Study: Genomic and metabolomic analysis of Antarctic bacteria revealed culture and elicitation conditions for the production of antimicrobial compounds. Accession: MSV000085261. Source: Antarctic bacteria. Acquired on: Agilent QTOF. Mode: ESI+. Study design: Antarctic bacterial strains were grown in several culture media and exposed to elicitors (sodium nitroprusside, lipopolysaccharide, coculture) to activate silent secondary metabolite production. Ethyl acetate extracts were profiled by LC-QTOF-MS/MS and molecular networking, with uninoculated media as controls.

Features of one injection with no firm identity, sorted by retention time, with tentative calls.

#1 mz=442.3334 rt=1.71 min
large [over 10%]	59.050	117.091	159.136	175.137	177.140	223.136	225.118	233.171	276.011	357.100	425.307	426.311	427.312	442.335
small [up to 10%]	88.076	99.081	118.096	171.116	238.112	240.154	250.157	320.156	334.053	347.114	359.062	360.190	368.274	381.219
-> Likely PPG (7), CC(O)COC(C)COC(C)COC(C)COC(C)COC(C)COC(C)CO (C21H44O8, [M+NH4]+). A better scan would help confirm this.
Ranked candidates for C21H44O8 [M+NH4]+: PPG (7), CC(O)COC(C)COC(C)COC(C)COC(C)COC(C)COC(C)CO, p=76%; something else, p=24%

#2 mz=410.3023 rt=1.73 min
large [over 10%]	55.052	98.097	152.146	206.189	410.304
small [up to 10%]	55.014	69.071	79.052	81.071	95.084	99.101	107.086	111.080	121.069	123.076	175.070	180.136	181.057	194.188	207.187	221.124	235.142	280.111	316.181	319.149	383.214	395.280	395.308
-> The ion is C27H40NO2+. A better scan would help confirm this.

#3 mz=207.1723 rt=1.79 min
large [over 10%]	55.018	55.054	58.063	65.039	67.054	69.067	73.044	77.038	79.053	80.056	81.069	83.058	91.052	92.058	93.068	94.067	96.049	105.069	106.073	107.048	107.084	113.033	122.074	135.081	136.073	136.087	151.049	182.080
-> Main product ions: 135.081 C9H11O+, 107.048 C7H7O+, 79.053 C6H7+, 55.054 C4H7+. Tentative composition C14H23O+.
